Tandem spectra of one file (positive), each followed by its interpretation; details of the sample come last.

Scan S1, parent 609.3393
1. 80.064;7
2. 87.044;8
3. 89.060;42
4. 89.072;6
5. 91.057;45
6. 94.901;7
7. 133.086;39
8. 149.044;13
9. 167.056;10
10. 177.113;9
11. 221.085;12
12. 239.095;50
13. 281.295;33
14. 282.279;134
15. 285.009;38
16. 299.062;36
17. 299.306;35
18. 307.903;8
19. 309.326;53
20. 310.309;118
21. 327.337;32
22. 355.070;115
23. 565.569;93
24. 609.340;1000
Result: The ion is C34H50NaO8+. This ion alone may not settle the call. Eluted at 585 s.

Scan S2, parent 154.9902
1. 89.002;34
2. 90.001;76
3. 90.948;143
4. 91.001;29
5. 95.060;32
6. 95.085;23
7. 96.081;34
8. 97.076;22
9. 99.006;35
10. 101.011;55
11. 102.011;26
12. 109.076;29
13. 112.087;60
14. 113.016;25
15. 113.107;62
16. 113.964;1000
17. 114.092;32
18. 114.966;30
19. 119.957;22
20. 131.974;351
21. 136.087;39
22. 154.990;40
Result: Likely iron adduct ion: FeC4H7N2O+. This scan alone may not settle the call. Eluted at 591 s.

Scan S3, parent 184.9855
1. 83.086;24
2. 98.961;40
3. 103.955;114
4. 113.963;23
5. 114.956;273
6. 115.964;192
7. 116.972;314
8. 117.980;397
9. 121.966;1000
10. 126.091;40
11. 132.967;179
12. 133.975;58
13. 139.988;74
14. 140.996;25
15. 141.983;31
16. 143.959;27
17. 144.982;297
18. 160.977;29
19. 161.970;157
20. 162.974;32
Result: Reads as inorganic or metal-containing ion. Eluted at 584 s.

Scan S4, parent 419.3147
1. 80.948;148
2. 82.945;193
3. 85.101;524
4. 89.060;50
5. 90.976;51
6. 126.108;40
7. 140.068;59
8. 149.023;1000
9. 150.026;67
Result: Tentatively Diisononyl phthalate, CC(C)CCCCCCOC(=O)c1ccccc1C(=O)OCCCCCCC(C)C or a related isomer (C26H42O4, [M+H]+). Class: Benzene and substituted derivatives. Eluted at 586 s.
Chance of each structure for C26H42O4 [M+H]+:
0.63 Diisononyl phthalate, CC(C)CCCCCCOC(=O)c1ccccc1C(=O)OCCCCCCC(C)C
0.04 Bis(3,5,5-trimethylhexyl) phthalate, CC(CCOC(=O)c1ccccc1C(=O)OCCC(C)CC(C)(C)C)CC(C)(C)C
0.33 not listed
Assigned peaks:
149.023 = C8H5O3+
85.101 = C6H13+

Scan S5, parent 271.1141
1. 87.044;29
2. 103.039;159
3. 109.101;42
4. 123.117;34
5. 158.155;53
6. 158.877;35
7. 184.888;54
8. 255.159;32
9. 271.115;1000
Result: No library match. No formula scored well. Low-mass fragments fit 109.101 C8H13+, 103.039 C4H7O3+, 87.044 C4H7O2+. Eluted at 582 s.

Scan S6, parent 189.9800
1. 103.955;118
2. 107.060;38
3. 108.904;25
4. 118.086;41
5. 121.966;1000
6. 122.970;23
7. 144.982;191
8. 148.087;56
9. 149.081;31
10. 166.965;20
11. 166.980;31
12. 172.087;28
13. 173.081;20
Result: Reads as inorganic or metal-containing ion. Eluted at 587 s.

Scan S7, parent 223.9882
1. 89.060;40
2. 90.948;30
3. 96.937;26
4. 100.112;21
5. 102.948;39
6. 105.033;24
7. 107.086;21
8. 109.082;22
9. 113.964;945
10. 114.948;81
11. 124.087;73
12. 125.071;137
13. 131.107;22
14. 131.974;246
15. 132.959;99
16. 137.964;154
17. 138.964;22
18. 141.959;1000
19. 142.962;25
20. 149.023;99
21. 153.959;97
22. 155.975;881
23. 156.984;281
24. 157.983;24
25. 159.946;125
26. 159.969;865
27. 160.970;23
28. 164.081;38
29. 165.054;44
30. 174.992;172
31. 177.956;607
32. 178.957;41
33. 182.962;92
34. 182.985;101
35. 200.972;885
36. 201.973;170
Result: Reads as inorganic or metal-containing ion. Eluted at 579 s.

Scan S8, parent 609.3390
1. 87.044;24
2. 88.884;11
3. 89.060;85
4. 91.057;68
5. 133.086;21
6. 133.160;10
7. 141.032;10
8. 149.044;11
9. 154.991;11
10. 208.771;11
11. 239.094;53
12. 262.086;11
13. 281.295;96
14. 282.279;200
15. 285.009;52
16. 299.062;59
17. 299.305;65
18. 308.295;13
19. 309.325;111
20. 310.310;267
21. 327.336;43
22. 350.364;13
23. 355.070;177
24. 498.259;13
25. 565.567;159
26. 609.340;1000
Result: The ion is C34H50NaO8+. This ion alone may not settle the call. Eluted at 579 s.

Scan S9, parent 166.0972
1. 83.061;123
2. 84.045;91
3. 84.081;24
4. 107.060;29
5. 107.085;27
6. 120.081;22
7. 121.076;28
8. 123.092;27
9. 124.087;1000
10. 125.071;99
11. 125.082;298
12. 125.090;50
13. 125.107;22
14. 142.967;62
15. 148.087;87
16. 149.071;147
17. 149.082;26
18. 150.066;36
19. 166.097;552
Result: Ion C8H12N3O+, likely [M+H]+ of C8H11N3O; structure open. Eluted at 581 s.
Chance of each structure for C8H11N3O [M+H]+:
0.09 N-(2,5-dimethylpyrimidin-4-yl)acetamide, CC(=O)Nc1nc(C)ncc1C (in silico)
0.04 CC(=O)Nc1cnc(C)nc1C (in silico)
0.04 CC(=O)Nc1nc(C)cnc1C (in silico)
0.83 not listed
Assigned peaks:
166.097 = precursor
149.071 = C8H9N2O+
148.087 = C8H10N3+
125.071 = C6H9N2O+
124.087 = C6H10N3+
84.045 = C4H6NO+
83.061 = C4H7N2+

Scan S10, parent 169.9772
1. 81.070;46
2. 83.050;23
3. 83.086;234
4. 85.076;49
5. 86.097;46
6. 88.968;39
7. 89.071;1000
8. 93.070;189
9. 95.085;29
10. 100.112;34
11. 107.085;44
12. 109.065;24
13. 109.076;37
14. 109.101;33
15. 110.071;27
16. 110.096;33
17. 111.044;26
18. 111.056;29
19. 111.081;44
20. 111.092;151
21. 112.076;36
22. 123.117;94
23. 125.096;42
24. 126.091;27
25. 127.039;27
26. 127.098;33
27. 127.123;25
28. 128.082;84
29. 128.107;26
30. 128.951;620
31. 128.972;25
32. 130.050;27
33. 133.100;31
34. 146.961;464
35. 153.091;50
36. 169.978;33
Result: Reads as inorganic or metal-containing ion. This scan alone may not settle the call. Eluted at 591 s.

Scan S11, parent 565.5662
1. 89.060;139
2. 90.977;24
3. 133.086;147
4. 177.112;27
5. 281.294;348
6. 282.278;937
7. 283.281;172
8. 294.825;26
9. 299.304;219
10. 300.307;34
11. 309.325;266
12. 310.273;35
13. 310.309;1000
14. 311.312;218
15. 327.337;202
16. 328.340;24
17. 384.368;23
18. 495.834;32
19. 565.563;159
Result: Tentatively N-[2-(hexadecanoylamino)ethyl]octadecanamide, CCCCCCCCCCCCCCCCCC(=O)NCCNC(=O)CCCCCCCCCCCCCCC or a related isomer (C36H72N2O2, [M+H]+). Class: Fatty Acyls. Eluted at 585 s.
Chance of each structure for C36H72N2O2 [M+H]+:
0.43 N-[2-(hexadecanoylamino)ethyl]octadecanamide, CCCCCCCCCCCCCCCCCC(=O)NCCNC(=O)CCCCCCCCCCCCCCC
0.57 not listed
Assigned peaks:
565.563 = precursor
327.337 = C20H43N2O+
310.309 = C20H40NO+
309.325 = C20H41N2+
299.304 = C18H39N2O+
282.278 = C18H36NO+
281.294 = C18H37N2+

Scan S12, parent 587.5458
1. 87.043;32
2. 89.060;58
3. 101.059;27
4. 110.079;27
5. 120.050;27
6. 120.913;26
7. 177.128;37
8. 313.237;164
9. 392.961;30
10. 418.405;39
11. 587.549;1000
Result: Tentatively N-[2-(hexadecanoylamino)ethyl]octadecanamide, CCCCCCCCCCCCCCCCCC(=O)NCCNC(=O)CCCCCCCCCCCCCCC or a related isomer (C36H72N2O2, [M+Na]+). This ion alone may not settle the call. Eluted at 581 s.
Assigned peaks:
587.549 = precursor
177.128 = C12H17O+
101.059 = C5H9O2+
87.043 = C4H7O2+

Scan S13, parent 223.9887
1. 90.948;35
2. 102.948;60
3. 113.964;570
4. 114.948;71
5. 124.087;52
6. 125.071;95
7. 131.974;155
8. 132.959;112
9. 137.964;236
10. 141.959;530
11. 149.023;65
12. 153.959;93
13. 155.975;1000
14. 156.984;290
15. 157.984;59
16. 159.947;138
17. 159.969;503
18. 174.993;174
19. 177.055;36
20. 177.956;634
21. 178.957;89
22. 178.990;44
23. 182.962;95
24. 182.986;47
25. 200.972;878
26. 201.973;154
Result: Reads as inorganic or metal-containing ion. Eluted at 584 s.

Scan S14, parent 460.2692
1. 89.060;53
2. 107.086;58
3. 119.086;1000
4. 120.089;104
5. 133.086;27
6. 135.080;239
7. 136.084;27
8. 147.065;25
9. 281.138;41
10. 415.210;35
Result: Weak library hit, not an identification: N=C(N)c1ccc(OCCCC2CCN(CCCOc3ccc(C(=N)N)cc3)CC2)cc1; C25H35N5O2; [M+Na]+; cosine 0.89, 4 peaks. No formula scored well. Low-mass fragments fit 119.086 C9H11+, 107.086 C8H11+, 89.060 C4H9O2+. Eluted at 579 s.

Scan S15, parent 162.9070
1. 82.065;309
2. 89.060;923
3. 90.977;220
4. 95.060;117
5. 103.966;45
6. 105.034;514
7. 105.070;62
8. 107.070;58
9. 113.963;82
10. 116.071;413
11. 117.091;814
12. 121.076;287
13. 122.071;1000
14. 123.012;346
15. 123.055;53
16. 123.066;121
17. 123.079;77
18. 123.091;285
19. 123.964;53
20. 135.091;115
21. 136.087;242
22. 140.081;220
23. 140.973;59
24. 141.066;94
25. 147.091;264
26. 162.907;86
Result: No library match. No formula scored well. Eluted at 585 s.

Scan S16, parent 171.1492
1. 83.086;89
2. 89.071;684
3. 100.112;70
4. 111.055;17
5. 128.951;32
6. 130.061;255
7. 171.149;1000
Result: Ion C9H19N2O+, likely [M+H]+ of C9H18N2O; structure open. Eluted at 583 s.
Chance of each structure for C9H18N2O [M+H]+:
0.14 2-amino-N-cyclohexylpropanamide, CC(N)C(=O)NC1CCCCC1
0.12 1-Cyclohexyl-3-ethylurea, CCNC(=O)NC1CCCCC1
0.74 not listed
Assigned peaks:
171.149 = precursor
100.112 = C6H14N+
89.071 = C3H9N2O+
83.086 = C6H11+

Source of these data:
MS platform: Q Exactive
Sample metadata: run type: blank
Study: ONR RatStudy
Keywords: Sleep Deprivation
Repository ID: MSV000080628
